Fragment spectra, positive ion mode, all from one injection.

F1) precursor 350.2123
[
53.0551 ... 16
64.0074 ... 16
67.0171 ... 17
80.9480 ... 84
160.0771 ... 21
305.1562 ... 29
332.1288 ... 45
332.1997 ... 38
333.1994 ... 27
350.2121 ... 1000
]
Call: Tentative composition C23H28NO2+. This ion alone may not settle the call. Elutes at 3.2 min.

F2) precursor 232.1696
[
57.0705 ... 9 = C4H9+
80.9480 ... 48
95.0850 ... 10 = C7H11+
145.1010 ... 8 = C11H13+
176.1078 ... 9 = C11H14NO+
217.1467 ... 13 = C14H19NO+•
232.1698 ... 1000 = C15H22NO+ (precursor)
]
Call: Tentative composition C15H22NO+. Estimated probability 0.82. Elutes at 3.3 min.

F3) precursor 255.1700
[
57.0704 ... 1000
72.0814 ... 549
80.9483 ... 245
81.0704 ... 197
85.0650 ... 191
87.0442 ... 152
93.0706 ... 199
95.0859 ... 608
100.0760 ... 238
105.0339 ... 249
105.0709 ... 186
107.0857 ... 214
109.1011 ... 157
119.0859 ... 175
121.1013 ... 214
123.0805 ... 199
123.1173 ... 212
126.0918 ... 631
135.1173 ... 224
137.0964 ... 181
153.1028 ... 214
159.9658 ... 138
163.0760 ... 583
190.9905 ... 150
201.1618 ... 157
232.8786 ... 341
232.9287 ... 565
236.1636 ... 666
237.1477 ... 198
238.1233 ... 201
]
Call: By mass alone: 153.1028 C8H13N2O+, 135.1173 C10H15+, 126.0918 C7H12NO+, 123.1173 C9H15+, 121.1013 C9H13+, 119.0859 C9H11+, 109.1011 C8H13+, 107.0857 C8H11+, 105.0709 C8H9+, 95.0859 C7H11+, 93.0706 C7H9+, 87.0442 C4H7O2+, 81.0704 C6H9+, 72.0814 C4H10N+, 57.0704 C4H9+. Formula: undetermined. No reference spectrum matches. Elutes at 3.0 min.

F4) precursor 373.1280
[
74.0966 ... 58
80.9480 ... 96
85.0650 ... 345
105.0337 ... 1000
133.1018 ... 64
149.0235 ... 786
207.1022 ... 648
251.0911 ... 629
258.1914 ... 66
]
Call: Formula candidates: C20H21O7+ (84% of fragment height). If C20H21O7+: peaks explained: 251.0911 C13H15O5+, 207.1022 C12H15O3+, 149.0235 C8H5O3+, 133.1018 C10H13+, 105.0337 C7H5O+, 85.0650 C5H9O+. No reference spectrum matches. Elutes at 3.4 min.

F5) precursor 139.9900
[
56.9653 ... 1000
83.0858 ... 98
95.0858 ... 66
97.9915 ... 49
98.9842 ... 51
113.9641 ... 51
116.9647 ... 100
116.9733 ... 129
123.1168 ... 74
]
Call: Likely inorganic or metal-containing ion. Estimated probability 0.80. Elutes at 2.7 min.

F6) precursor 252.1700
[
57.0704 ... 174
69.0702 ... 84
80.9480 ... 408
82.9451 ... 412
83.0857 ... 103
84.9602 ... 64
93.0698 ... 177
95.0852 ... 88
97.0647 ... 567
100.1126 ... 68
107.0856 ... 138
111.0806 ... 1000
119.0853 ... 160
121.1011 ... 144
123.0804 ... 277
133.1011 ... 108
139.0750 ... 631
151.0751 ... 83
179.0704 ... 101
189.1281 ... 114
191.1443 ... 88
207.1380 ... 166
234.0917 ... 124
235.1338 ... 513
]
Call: By mass alone: 133.1011 C10H13+, 121.1011 C9H13+, 119.0853 C9H11+, 107.0856 C8H11+, 100.1126 C6H14N+, 95.0852 C7H11+, 93.0698 C7H9+, 83.0857 C6H11+, 69.0702 C5H9+, 57.0704 C4H9+. Formula candidates: C13H22N3O2+ (73% of fragment height). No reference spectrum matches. Elutes at 3.1 min.

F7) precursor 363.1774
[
55.0547 ... 238 = C4H7+
56.0499 ... 239
56.0627 ... 147
57.0704 ... 84 = C4H9+
67.0547 ... 45 = C5H7+
68.0497 ... 46
69.0703 ... 58 = C5H9+
72.0812 ... 45
80.9481 ... 142
81.0701 ... 72 = C6H9+
82.0779 ... 50
82.9449 ... 50
83.0492 ... 391 = C5H7O+
83.0854 ... 48 = C6H11+
84.0446 ... 879
86.0600 ... 221
107.0853 ... 160 = C8H11+
112.0884 ... 74
122.1092 ... 240
123.1170 ... 1000 = C9H15+
125.0962 ... 406 = C8H13O+
139.1119 ... 65 = C9H15O+
140.1198 ... 69
149.0236 ... 55 = C8H5O3+
170.1176 ... 256
177.0402 ... 44 = C6H9O6+
223.9340 ... 40
346.1022 ... 45
346.1427 ... 46
363.1725 ... 62
]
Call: Tentative composition C18H28NaO6+. This ion alone may not settle the call. Estimated probability 0.51. Elutes at 3.4 min.

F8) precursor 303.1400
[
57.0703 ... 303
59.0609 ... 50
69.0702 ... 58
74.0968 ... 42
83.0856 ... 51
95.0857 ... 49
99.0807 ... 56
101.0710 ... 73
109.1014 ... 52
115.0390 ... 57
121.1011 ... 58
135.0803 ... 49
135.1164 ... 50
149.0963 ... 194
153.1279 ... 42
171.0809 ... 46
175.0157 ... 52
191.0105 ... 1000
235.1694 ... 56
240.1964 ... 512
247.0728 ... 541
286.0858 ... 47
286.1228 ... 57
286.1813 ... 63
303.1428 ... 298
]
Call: By mass alone: 135.1164 C10H15+, 121.1011 C9H13+, 109.1014 C8H13+, 101.0710 C4H9N2O+, 83.0856 C6H11+, 69.0702 C5H9+, 59.0609 C2H7N2+, 57.0703 C4H9+. Formula: undetermined. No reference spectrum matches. Elutes at 3.2 min.

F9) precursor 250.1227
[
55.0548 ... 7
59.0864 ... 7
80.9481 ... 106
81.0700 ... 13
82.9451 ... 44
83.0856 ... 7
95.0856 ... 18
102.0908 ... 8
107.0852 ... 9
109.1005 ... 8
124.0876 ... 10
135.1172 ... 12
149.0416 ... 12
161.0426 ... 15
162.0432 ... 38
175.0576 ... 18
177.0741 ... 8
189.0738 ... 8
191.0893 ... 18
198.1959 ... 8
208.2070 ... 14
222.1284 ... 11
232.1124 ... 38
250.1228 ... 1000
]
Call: Precursor loses H2O to 232.1124, CO to 222.1284. By mass alone: 109.1005 C8H13+, 95.0856 C7H11+, 83.0856 C6H11+, 81.0700 C6H9+, 59.0864 C4H11+, 55.0548 C4H7+. Formula: undetermined. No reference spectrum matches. Elutes at 3.8 min.

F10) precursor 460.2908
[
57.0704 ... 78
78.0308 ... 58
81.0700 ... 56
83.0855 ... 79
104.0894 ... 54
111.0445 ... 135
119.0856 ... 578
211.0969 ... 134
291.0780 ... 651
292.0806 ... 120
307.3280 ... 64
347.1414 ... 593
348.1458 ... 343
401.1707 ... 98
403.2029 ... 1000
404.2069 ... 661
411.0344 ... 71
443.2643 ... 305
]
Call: Ion formula C23H42NO8+; adduct and structure open. A better scan would help confirm this. Some main peaks are unassigned, so the spectrum may be mixed. Elutes at 4.5 min.

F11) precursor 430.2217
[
80.9480 ... 98
107.0856 ... 48 = C8H11+
119.0857 ... 1000 = C9H11+
120.0886 ... 57
133.0651 ... 303 = C9H9O+
133.1011 ... 150 = C10H13+
135.0804 ... 222 = C9H11O+
251.0905 ... 189 = C13H15O5+
]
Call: Likely formula C24H28O6 ([M+NH4]+, ion C24H32NO6+). Estimated probability 0.80. Elutes at 4.1 min.

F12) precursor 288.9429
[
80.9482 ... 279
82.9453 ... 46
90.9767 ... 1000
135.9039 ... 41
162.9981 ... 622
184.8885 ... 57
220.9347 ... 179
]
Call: Likely inorganic or metal-containing ion. Estimated probability 0.80. Elutes at 7.8 min.

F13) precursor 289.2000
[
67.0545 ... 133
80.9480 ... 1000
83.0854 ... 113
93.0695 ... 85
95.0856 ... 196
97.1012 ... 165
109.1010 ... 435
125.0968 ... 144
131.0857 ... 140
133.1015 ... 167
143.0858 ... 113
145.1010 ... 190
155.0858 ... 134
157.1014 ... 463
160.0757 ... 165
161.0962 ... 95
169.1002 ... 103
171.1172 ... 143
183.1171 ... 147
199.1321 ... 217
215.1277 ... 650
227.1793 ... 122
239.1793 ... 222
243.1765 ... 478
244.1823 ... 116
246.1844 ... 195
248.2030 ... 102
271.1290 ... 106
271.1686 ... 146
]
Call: By mass alone: 171.1172 C13H15+, 157.1014 C12H13+, 145.1010 C11H13+, 143.0858 C11H11+, 133.1015 C10H13+, 131.0857 C10H11+, 125.0968 C8H13O+, 109.1010 C8H13+, 97.1012 C7H13+, 95.0856 C7H11+, 93.0695 C7H9+, 83.0854 C6H11+, 67.0545 C5H7+. Formula: undetermined. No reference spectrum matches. Elutes at 3.8 min.

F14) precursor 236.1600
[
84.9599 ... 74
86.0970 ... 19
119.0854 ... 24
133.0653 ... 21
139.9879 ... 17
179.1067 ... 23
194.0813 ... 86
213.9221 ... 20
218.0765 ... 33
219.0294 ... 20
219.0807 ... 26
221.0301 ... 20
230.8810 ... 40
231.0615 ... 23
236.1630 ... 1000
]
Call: By mass alone: 86.0970 C5H12N+. Commonly read as 86.0970 (leucine or isoleucine immonium), though other structures fit. Formula: undetermined. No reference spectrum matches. Elutes at 3.0 min.

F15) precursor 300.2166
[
57.0705 ... 425 = C4H9+
67.0549 ... 198 = C5H7+
69.0705 ... 412 = C5H9+
81.0703 ... 1000 = C6H9+
83.0860 ... 379 = C6H11+
86.0603 ... 180 = C4H8NO+
89.0600 ... 339
93.1200 ... 192
95.0854 ... 740 = C7H11+
97.1018 ... 313 = C7H13+
102.0919 ... 846 = C5H12NO+
107.0865 ... 333 = C8H11+
109.1016 ... 734 = C8H13+
114.9687 ... 217
123.1175 ... 983 = C9H15+
133.0863 ... 298
135.1174 ... 385 = C10H15+
148.0647 ... 208
193.1396 ... 420
195.1391 ... 435 = C12H19O2+
220.9823 ... 200
239.0882 ... 239
265.2174 ... 970
282.1449 ... 316
283.1464 ... 247
283.2276 ... 326
]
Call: Tentative composition C16H30NO4+. Estimated probability 0.84. Elutes at 4.2 min.

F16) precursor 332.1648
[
57.0705 ... 31 = C4H9+
58.0655 ... 43 = C3H8N+
59.0607 ... 48
67.0895 ... 32
80.9479 ... 40
81.0700 ... 48 = C6H9+
91.0544 ... 177 = C7H7+
93.0699 ... 43 = C7H9+
95.0855 ... 88 = C7H11+
97.1017 ... 35 = C7H13+
98.9856 ... 31
121.1019 ... 48 = C9H13+
135.1170 ... 74 = C10H15+
153.0696 ... 41 = C12H9+
173.0954 ... 52 = C12H13O+
203.7992 ... 38
240.2696 ... 48
286.1276 ... 50
287.1432 ... 53 = C21H19O+
314.1195 ... 55
314.1533 ... 65 = C22H20NO+
314.2110 ... 139
332.1650 ... 1000 = C22H22NO2+ (precursor)
]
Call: Tentative composition C22H22NO2+. Estimated probability 0.61. Elutes at 3.8 min.
Structure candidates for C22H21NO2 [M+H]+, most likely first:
- N-benzyl-1,1-bis(4-methoxyphenyl)methanimine, COc1ccc(C(=NCc2ccccc2)c2ccc(OC)cc2)cc1 (0.13)
- something else (0.87)

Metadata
Source given for the study: environmental samples
MS platform: Q Exactive
Preparation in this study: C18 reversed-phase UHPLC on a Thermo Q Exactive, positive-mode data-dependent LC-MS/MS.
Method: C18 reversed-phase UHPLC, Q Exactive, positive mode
Project: EMP 500 Metabolomics
